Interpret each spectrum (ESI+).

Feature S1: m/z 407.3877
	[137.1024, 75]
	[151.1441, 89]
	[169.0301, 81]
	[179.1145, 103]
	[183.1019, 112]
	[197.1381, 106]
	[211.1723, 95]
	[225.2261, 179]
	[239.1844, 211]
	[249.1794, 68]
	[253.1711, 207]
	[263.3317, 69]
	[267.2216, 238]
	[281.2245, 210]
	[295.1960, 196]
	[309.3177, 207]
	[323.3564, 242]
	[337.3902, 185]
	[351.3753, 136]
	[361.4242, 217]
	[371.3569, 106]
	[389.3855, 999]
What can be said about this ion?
Tentative composition C27H51O2+. Much of the strong signal is not assigned to this ion. Eluted at 47.3 min.

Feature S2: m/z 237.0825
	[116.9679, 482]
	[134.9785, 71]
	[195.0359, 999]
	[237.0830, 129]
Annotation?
Probably not a sample metabolite as such: calcium adduct ion, CaC8H21O3S+. (p = 0.93). Eluted at 47.5 min.

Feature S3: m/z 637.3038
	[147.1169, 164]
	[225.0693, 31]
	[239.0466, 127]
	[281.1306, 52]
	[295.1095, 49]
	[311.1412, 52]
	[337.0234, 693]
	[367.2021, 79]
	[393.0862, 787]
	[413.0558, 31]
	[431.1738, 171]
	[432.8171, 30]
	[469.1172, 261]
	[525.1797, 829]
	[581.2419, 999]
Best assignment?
Mass differences fit C4H8 to 581.2419. Fragment formulas: 581.2419 C29H43O8P2+, 525.1797 C25H35O8P2+, 393.0862 C15H23O8P2+. Tentative composition C33H51O8P2+. (p = 0.58). Eluted at 47.9 min.
Candidates for C33H50O8P2 [M+H]+, with the chance of each: CC(C)(C)c1ccc(OP2(=O)OCC3(CO2)COP(=O)(Oc2ccc(C(C)(C)C)cc2C(C)(C)C)OC3)c(C(C)(C)C)c1, p=0.28 | other, p=0.72

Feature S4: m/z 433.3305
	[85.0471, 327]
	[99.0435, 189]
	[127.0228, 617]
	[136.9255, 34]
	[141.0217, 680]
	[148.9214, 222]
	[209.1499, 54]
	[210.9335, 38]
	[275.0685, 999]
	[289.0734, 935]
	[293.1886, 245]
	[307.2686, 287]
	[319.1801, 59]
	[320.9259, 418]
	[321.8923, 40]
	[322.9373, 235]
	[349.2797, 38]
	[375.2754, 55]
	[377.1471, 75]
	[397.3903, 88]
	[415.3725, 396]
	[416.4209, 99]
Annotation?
Tentative composition C27H45O4+. Much of the strong signal is not assigned to this ion. Eluted at 48.2 min.

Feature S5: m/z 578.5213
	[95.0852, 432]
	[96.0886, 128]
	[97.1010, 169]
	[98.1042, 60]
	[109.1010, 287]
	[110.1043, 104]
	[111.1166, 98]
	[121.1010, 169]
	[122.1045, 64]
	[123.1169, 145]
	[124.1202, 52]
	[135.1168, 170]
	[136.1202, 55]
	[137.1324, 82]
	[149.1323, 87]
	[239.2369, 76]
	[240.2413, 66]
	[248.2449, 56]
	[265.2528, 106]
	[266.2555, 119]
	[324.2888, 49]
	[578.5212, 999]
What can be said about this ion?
Tentative composition C37H69O4+. Eluted at 49.0 min.

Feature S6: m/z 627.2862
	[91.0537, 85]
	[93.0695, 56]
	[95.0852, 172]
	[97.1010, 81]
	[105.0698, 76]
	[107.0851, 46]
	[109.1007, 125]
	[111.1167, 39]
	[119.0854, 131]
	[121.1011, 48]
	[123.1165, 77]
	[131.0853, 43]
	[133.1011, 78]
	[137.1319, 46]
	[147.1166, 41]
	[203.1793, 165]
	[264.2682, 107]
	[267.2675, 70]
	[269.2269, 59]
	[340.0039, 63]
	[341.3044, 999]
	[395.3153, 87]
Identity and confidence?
Fragments with one fitting formula: 119.0854 C9H11+, 109.1007 C8H13+, 95.0852 C7H11+. Ranked ion formulas (unconfirmed): C28H43N4O12+ (100% of fragment height). Eluted at 50.8 min.

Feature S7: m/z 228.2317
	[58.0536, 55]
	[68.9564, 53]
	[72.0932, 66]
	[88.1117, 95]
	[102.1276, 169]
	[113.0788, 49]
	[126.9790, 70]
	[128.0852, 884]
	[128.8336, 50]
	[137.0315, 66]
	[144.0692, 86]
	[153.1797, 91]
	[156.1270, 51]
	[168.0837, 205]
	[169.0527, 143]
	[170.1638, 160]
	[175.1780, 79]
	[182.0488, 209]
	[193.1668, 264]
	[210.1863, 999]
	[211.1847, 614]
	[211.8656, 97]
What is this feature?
Fragments with one fitting formula: 102.1276 C6H16N+, 88.1117 C5H14N+. Eluted at 51.3 min.

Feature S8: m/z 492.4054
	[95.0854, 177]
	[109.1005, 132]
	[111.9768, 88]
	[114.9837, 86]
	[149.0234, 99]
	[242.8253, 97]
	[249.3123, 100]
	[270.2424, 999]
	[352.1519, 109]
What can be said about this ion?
Fragments with one fitting formula: 95.0854 C7H11+. Ranked ion formulas (unconfirmed): C30H54NO4+ (48% of fragment height). Eluted at 51.9 min.

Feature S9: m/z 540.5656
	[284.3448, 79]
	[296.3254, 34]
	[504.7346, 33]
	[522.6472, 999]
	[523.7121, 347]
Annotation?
Reads as inorganic or metal-containing ion. (p = 0.65). Eluted at 54.0 min.

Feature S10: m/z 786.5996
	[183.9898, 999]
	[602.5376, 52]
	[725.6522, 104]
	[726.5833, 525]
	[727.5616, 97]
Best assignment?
Tentative composition C44H85NO8P+. Much of the strong signal is not assigned to this ion. Eluted at 55.8 min.

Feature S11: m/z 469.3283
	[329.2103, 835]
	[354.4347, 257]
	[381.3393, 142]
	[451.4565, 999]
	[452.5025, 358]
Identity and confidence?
Tentative composition C28H46NaO4+. Eluted at 57.2 min.

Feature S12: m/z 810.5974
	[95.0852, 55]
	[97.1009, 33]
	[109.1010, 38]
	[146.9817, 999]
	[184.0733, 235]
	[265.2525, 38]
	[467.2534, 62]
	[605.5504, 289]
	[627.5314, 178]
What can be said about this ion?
Fragments with one fitting formula: 95.0852 C7H11+. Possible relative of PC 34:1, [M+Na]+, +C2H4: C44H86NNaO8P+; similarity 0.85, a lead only. Eluted at 60.1 min.

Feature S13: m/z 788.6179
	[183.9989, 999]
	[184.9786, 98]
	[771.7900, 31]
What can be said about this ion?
Tentative composition C44H87NO8P+. This scan alone may not settle the call. Eluted at 62.1 min.

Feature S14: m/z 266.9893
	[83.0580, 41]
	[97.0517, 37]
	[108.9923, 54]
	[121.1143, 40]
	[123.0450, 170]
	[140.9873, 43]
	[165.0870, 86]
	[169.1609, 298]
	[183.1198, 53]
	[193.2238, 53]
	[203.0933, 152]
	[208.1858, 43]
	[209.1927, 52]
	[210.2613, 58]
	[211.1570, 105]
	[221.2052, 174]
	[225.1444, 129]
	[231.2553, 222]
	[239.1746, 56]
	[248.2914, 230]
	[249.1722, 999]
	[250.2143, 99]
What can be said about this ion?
Reads as inorganic or metal-containing ion. This scan alone may not settle the call. (p = 0.78). Eluted at 62.5 min.

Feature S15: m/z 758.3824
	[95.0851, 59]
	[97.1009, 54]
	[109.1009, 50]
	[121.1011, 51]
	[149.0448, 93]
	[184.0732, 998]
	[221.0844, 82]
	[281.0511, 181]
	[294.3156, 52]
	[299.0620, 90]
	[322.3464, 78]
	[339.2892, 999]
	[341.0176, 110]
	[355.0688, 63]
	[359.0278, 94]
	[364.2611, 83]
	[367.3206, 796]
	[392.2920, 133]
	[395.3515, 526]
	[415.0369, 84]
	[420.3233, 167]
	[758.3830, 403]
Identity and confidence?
Fragments with one fitting formula: 149.0448 C5H9O5+, 97.1009 C7H13+, 95.0851 C7H11+. Eluted at 64.1 min.

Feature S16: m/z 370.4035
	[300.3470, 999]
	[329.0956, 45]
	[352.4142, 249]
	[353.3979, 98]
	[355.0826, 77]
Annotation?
The ion is C24H52NO+. This scan alone may not settle the call. Much of the strong signal is not assigned to this ion. Eluted at 65.1 min.

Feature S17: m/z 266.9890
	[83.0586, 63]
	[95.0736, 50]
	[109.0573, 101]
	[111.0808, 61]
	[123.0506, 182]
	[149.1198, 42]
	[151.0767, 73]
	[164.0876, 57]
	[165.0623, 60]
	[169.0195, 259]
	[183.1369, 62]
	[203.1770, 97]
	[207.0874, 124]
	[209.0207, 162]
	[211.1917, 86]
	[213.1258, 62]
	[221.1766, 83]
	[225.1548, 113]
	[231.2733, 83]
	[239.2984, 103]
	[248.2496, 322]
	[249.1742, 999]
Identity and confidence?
Reads as inorganic or metal-containing ion. This scan alone may not settle the call. (p = 0.78). Eluted at 65.7 min.

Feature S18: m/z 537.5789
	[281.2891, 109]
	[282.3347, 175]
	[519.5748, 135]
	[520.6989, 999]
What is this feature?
Reads as inorganic or metal-containing ion. (p = 0.65). Eluted at 67.9 min.

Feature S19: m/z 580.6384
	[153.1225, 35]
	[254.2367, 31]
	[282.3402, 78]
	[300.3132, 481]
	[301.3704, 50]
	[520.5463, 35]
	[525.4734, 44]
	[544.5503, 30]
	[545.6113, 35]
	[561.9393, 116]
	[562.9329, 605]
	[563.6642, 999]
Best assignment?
The ion is C39H82NO+. This scan alone may not settle the call. Eluted at 68.3 min.

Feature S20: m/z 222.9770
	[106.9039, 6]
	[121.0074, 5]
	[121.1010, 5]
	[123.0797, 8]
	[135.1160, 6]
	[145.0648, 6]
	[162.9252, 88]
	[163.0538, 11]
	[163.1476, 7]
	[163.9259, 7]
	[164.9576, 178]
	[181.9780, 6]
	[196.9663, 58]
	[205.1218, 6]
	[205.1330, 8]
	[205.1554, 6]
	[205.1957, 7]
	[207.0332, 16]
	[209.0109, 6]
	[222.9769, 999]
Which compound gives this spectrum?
Reads as inorganic or metal-containing ion. (p = 0.80). Eluted at 79.5 min.

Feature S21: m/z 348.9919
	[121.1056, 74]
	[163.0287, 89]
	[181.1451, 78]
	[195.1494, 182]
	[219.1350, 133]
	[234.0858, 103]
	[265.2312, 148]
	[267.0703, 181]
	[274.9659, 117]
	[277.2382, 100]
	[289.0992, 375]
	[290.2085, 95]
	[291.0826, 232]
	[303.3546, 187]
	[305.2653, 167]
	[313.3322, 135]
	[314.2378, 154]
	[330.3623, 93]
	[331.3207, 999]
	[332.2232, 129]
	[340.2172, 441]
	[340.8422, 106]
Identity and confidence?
Unknown. Eluted at 85.0 min.

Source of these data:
Sample origin: Homo sapiens
Acquired on: LTQ Orbitrap Velos
Study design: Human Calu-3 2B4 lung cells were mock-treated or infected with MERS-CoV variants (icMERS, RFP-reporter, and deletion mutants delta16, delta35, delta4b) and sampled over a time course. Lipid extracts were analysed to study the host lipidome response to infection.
Material: Calu-3 2B4 cells
Method: lipidomics, positive mode
Treatment: MERS-CoV delta35 mutant infection
Time: 18 hours
Title: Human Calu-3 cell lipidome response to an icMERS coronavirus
